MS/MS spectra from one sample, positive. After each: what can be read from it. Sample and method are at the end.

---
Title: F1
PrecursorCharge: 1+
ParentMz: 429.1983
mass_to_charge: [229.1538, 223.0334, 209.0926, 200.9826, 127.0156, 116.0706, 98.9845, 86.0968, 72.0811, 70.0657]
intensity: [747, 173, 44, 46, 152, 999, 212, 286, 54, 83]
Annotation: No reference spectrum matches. No confident formula. Fragments with one fitting formula: 116.0706 C5H10NO2+, 86.0968 C5H12N+, 72.0811 C4H10N+, 70.0657 C4H8N+. Commonly read as 86.0968 (leucine or isoleucine immonium), though other structures fit. Retention time: 147 s.

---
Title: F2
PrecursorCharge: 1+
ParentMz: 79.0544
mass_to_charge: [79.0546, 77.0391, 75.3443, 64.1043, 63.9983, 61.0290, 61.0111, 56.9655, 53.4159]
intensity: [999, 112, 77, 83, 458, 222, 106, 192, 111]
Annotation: Composition C6H7+; not identified further. Possibly formed in the source. Retention time: 136 s.

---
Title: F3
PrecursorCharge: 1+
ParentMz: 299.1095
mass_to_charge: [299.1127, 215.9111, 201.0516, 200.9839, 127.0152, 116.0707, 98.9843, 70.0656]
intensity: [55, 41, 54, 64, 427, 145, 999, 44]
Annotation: Likely Triethyl citrate, CCOC(=O)CC(O)(CC(=O)OCC)C(=O)OCC (C12H20O7, [M+Na]+). Class: Carboxylic acids and derivatives. Another ion of the same compound would help confirm this. Retention time: 156 s.

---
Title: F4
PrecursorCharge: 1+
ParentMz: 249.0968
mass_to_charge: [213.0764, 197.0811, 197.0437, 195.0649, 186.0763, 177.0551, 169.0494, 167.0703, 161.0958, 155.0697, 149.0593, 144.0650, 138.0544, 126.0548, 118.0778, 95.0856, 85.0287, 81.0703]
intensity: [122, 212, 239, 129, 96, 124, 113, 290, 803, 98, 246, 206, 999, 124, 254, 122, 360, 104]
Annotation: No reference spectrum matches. No confident formula. Losses from the precursor: 2 H2O to 213.0764, 3 H2O to 195.0649. Fragments with one fitting formula: 144.0650 C6H10NO3+, 85.0287 C4H5O2+, 81.0703 C6H9+. Retention time: 156 s.

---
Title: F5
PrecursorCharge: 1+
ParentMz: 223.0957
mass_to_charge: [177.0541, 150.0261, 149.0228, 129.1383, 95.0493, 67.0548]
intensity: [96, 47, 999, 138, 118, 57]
assignment: ["C10H9O3+ (loss of C2H6O)", null, "C8H5O3+ (loss of C4H10O)", null, "C6H7O+", "C5H7+"]
Annotation: Likely Diethyl phthalate, CCOC(=O)c1ccccc1C(=O)OCC (C12H14O4, [M+H]+). Class: Benzene and substituted derivatives. Retention time: 172 s.
Structure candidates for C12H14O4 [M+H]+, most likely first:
Diethyl phthalate, CCOC(=O)c1ccccc1C(=O)OCC (77%)
not listed (23%)

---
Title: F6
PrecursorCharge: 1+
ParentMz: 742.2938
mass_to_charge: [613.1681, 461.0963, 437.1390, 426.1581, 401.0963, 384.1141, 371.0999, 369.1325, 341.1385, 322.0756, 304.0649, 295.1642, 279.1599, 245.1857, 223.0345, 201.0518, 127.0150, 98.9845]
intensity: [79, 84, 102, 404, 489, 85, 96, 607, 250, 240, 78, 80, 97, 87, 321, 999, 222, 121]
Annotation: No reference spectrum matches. No confident formula. Retention time: 166 s.

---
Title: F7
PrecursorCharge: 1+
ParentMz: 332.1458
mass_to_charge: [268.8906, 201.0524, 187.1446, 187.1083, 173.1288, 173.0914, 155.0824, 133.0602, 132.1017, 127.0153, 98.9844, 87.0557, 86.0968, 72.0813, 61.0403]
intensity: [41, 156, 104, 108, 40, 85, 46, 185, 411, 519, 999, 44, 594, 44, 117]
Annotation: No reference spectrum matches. No confident formula. Fragments with one fitting formula: 173.0914 C7H13N2O3+, 86.0968 C5H12N+. Commonly read as 86.0968 (leucine or isoleucine immonium), though other structures fit. Retention time: 143 s.

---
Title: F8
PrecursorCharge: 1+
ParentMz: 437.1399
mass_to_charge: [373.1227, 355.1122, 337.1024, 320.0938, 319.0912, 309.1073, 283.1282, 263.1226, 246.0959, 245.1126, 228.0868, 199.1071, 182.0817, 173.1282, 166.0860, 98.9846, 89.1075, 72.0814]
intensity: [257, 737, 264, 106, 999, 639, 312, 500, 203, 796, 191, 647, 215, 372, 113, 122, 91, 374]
assignment: ["C15H21N2O9+ (loss of CH2O2 + H2O)", "C15H19N2O8+ (loss of CH6O4)", "C15H17N2O7+", null, "C15H15N2O6+", "C14H17N2O6+", "C13H19N2O5+", "C10H19N2O6+", null, "C10H17N2O5+", "C10H14NO5+", "C9H15N2O3+", "C9H12NO3+", "C8H17N2O2+", "C9H12NO2+", null, "C4H13N2+", "C4H10N+"]
Annotation: Tentatively Rhizoferrin, O=C(O)CC(O)(CC(=O)NCCCCNC(=O)CC(O)(CC(=O)O)C(=O)O)C(=O)O (C16H24N2O12, [M+H]+). Class: Carboxylic acids and derivatives. Retention time: 137 s.
Structure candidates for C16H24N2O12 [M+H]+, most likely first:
Rhizoferrin, O=C(O)CC(O)(CC(=O)NCCCCNC(=O)CC(O)(CC(=O)O)C(=O)O)C(=O)O (53%)
O=C(CC(O)C(C(=O)O)C(=O)O)NCCCCNC(=O)CC(O)C(C(=O)O)C(=O)O (10%)
not listed (37%)

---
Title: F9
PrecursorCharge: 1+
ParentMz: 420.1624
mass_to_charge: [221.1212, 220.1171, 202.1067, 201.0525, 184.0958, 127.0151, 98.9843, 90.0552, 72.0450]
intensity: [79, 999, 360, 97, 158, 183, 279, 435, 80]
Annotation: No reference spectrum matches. No confident formula. Fragments with one fitting formula: 90.0552 C3H8NO2+, 72.0450 C3H6NO+. Retention time: 146 s.

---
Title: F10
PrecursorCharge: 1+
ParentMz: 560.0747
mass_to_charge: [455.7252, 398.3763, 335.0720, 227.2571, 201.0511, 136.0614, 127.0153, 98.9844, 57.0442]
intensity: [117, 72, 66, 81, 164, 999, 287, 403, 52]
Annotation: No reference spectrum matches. Formula candidates: C15H24N5O14P2+ (77% of fragment height). Fragments with one fitting formula: 57.0442 C2H5N2+. Retention time: 157 s.

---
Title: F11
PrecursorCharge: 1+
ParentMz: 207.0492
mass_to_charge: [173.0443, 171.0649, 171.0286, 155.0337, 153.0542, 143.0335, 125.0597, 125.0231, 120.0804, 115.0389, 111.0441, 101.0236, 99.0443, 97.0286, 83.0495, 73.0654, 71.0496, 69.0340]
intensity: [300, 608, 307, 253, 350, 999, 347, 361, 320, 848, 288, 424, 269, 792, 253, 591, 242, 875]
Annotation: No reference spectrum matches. No confident formula. Losses from the precursor: 2 H2O to 171.0286, CH2O2 + H2O to 143.0335. Fragments with one fitting formula: 115.0389 C5H7O3+, 101.0236 C4H5O3+, 99.0443 C5H7O2+, 97.0286 C5H5O2+, 83.0495 C5H7O+, 73.0654 C4H9O+, 71.0496 C4H7O+, 69.0340 C4H5O+. Retention time: 138 s.

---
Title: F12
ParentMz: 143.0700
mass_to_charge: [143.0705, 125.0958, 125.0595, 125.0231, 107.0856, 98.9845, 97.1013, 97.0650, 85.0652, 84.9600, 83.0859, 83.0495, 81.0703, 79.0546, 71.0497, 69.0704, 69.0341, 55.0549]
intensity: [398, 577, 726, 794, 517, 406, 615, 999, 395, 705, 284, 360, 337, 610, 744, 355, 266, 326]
assignment: ["precursor", null, "C7H9O2+ (loss of H2O)", null, null, null, null, "C6H9O+ (loss of CH2O2)", "C5H9O+ (loss of C2H2O2)", null, null, "C5H7O+ (loss of C2H4O2)", "C6H9+ (loss of CH2O3)", "C6H7+ (loss of CH2O2 + H2O)", "C4H7O+ (loss of C3H4O2)", "C5H9+ (loss of C2H2O3)", "C4H5O+ (loss of C3H6O2)", "C4H7+ (loss of C3H4O3)"]
Annotation: Likely formula C7H10O3 ([M+H]+, ion C7H11O3+). Retention time: 181 s.

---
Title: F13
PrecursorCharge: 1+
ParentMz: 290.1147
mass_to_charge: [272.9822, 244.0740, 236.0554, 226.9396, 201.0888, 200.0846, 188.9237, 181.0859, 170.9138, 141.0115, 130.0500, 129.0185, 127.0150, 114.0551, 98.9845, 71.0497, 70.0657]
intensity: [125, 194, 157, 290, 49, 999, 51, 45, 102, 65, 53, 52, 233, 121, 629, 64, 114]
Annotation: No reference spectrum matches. Formula candidates: C12H21NO5P+ (68% of fragment height). Losses from the precursor: C2H6O to 244.0740. Fragments with one fitting formula: 130.0500 C5H8NO3+, 129.0185 C5H5O4+, 114.0551 C5H8NO2+, 71.0497 C4H7O+, 70.0657 C4H8N+. Retention time: 153 s.

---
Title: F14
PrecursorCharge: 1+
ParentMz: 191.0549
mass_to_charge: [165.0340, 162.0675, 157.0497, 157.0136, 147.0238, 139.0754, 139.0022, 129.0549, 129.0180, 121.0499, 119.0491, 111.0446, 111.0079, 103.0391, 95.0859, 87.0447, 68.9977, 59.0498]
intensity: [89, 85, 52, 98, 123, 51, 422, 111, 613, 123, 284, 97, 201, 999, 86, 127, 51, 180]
assignment: [null, null, null, "C6H5O5+ (loss of CH6O)", null, null, null, "C6H9O3+ (loss of CH2O3)", "C5H5O4+ (loss of C2H6O2)", "C4H9O4+ (loss of C3H2O2)", null, "C6H7O2+ (loss of CH4O4)", "C5H3O3+ (loss of C2H8O3)", "C4H7O3+ (loss of C3H4O3)", null, "C4H7O2+", "C3HO2+", "C3H7O+"]
Annotation: Likely formula C7H10O6 ([M+H]+, ion C7H11O6+). Retention time: 174 s.

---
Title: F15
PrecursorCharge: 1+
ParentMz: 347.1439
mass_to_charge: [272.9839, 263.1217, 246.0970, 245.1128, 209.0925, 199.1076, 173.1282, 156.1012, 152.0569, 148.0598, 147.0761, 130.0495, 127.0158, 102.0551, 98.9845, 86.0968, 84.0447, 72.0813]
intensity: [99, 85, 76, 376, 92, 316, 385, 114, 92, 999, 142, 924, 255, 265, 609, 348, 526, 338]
assignment: [null, null, "C10H16NO6+", "C10H17N2O5+", "C10H13N2O3+", "C9H15N2O3+", "C8H17N2O2+", "C8H14NO2+", null, "C5H10NO4+", "C5H11N2O3+", "C5H8NO3+", null, "C4H8NO2+", null, "C5H12N+", "C4H6NO+", "C4H10N+"]
Annotation: Tentative composition C14H23N2O8+. Class: Carboxylic acids and derivatives. Retention time: 156 s.
Structure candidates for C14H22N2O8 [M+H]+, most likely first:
CC(C)C(=O)CCC(NC(=O)NC(CCC(=O)O)C(=O)O)C(=O)O (13%)
CCCC(=O)NC(CCC(=O)O)C(=O)NC(CCC(=O)O)C(=O)O (in silico) (3%)
not listed (84%)

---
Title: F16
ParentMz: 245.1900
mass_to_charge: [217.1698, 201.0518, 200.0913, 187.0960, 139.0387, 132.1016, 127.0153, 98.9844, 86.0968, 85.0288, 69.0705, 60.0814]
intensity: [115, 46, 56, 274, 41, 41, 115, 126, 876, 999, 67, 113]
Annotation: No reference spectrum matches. No confident formula. Fragments with one fitting formula: 69.0705 C5H9+. Retention time: 149 s.

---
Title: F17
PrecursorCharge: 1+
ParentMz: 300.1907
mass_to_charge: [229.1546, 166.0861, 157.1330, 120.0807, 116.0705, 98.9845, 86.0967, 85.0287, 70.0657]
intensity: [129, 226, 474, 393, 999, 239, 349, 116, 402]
assignment: ["C11H21N2O3+ (loss of C3H5NO)", "C9H12NO2+", "C8H17N2O+", "C8H10N+", "C5H10NO2+", null, "C5H12N+", "C4H5O2+", "C4H8N+"]
Annotation: Tentative composition C14H26N3O4+. This spectrum alone may not be enough to confirm it. Retention time: 136 s.

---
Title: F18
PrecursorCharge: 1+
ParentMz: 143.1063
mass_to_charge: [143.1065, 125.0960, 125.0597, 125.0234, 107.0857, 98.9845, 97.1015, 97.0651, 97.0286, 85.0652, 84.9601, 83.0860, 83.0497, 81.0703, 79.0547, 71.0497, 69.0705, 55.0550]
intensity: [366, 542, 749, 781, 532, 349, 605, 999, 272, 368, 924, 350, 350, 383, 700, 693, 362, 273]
assignment: ["precursor", "C8H13O+ (loss of H2O)", null, null, "C8H11+ (loss of 2 H2O)", null, "C7H13+ (loss of CH2O2)", "C6H9O+ (loss of C2H6O)", null, "C5H9O+ (loss of C3H6O)", null, "C6H11+ (loss of C2H4O2)", "C5H7O+ (loss of C3H8O)", "C6H9+ (loss of C2H6O2)", "C6H7+ (loss of C2H8O2)", "C4H7O+ (loss of C4H8O)", "C5H9+ (loss of C3H6O2)", "C4H7+ (loss of C4H8O2)"]
Annotation: Likely formula C8H14O2 ([M+H]+, ion C8H15O2+). Retention time: 183 s.

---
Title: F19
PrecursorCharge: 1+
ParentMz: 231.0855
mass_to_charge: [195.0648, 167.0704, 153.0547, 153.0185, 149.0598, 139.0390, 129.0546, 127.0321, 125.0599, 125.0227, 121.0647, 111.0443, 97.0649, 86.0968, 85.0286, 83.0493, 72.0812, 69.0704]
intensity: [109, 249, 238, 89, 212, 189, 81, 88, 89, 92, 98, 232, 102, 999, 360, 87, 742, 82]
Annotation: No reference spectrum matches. No confident formula. Losses from the precursor: 2 H2O to 195.0648, CH2O2 + H2O to 167.0704, C6H10O4 to 85.0286. Fragments with one fitting formula: 153.0547 C8H9O3+, 139.0390 C7H7O3+, 129.0546 C6H9O3+, 125.0599 C7H9O2+, 111.0443 C6H7O2+, 97.0649 C6H9O+, 85.0286 C4H5O2+, 83.0493 C5H7O+, 72.0812 C4H10N+, 69.0704 C5H9+. Retention time: 167 s.

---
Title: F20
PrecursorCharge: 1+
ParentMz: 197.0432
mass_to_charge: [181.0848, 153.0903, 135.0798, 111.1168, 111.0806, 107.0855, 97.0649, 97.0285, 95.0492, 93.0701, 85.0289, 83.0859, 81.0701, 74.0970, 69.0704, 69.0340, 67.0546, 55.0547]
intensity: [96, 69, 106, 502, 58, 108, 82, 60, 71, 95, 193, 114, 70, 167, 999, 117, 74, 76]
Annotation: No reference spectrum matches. No confident formula. Fragments with one fitting formula: 97.0649 C6H9O+, 97.0285 C5H5O2+, 95.0492 C6H7O+, 93.0701 C7H9+, 85.0289 C4H5O2+, 69.0704 C5H9+, 69.0340 C4H5O+, 67.0546 C5H7+, 55.0547 C4H7+. Retention time: 178 s.

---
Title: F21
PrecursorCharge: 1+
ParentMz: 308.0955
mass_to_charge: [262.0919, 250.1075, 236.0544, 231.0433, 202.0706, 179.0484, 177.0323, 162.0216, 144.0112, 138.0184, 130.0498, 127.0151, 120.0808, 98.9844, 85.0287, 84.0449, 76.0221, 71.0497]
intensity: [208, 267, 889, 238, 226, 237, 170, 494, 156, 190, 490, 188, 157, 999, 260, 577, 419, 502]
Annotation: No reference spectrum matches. No confident formula. Losses from the precursor: CH2O2 to 262.0919. Fragments with one fitting formula: 130.0498 C5H8NO3+, 120.0808 C8H10N+, 85.0287 C4H5O2+, 84.0449 C4H6NO+, 71.0497 C4H7O+. Commonly read as 120.0808 (phenylalanine immonium), 84.0449 (glutamate or glutamine fragment), though other structures fit. Retention time: 138 s.

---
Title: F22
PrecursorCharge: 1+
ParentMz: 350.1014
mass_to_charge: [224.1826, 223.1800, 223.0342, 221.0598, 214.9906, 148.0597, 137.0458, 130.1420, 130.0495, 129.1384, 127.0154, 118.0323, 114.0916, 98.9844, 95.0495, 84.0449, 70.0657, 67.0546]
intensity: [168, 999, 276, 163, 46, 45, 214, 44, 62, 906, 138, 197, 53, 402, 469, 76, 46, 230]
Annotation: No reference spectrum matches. No confident formula. Losses from the precursor: C5H7NO3 to 221.0598. Fragments with one fitting formula: 130.0495 C5H8NO3+, 129.1384 C7H17N2+, 114.0916 C6H12NO+, 95.0495 C6H7O+, 84.0449 C4H6NO+, 67.0546 C5H7+. Retention time: 144 s.

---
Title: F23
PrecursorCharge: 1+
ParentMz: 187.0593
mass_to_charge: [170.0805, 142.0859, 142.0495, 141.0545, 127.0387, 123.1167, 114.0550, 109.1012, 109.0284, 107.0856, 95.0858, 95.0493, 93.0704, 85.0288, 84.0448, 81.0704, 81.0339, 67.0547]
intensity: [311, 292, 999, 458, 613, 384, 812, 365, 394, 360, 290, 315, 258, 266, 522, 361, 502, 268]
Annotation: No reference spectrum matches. No confident formula. Losses from the precursor: CH2O2 to 141.0545, C2H4O2 to 127.0387. Fragments with one fitting formula: 142.0495 C6H8NO3+, 114.0550 C5H8NO2+, 109.0284 C6H5O2+, 95.0493 C6H7O+, 85.0288 C4H5O2+, 84.0448 C4H6NO+, 81.0704 C6H9+, 81.0339 C5H5O+, 67.0547 C5H7+. Commonly read as 84.0448 (glutamate or glutamine fragment), though other structures fit. Retention time: 137 s.

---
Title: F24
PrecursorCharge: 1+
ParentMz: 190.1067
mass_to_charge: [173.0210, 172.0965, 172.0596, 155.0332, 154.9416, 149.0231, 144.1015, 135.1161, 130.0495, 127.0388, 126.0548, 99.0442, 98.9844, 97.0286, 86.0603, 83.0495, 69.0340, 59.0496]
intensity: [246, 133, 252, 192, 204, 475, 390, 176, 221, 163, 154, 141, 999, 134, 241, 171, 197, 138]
assignment: [null, "C8H14NO3+ (loss of H2O)", null, null, null, null, "C7H14NO2+ (loss of CH2O2)", null, "C5H8NO3+ (loss of C3H8O)", "C6H7O3+ (loss of C2H9NO)", "C6H8NO2+ (loss of C2H8O2)", "C5H7O2+ (loss of C3H9NO2)", null, "C5H5O2+ (loss of C3H11NO2)", "C4H8NO+", "C5H7O+", "C4H5O+", "C3H7O+"]
Annotation: Composition C8H16NO4+; not identified further. Retention time: 140 s.

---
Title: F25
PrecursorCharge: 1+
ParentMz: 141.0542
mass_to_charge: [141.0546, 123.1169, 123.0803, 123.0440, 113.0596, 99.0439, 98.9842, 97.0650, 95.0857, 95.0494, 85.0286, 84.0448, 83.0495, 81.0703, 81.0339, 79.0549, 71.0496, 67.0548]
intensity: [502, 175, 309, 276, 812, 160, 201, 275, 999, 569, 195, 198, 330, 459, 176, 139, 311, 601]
assignment: ["precursor", null, null, "C7H7O2+ (loss of H2O)", "C6H9O2+ (loss of CO)", "C5H7O2+ (loss of C2H2O)", null, "C6H9O+ (loss of CO2)", null, "C6H7O+ (loss of CH2O2)", "C4H5O2+ (loss of C3H4O)", null, "C5H7O+ (loss of C2H2O2)", null, "C5H5O+ (loss of C2H4O2)", "C6H7+ (loss of CH2O3)", "C4H7O+ (loss of C3H2O2)", "C5H7+ (loss of C2H2O3)"]
Annotation: Composition C7H9O3+; not identified further. Retention time: 148 s.

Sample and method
The study covers: Bacteria, Fungi
Acquired on: Q Exactive Plus
Setting: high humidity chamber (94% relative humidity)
Material: building material coupon swab
Dataset: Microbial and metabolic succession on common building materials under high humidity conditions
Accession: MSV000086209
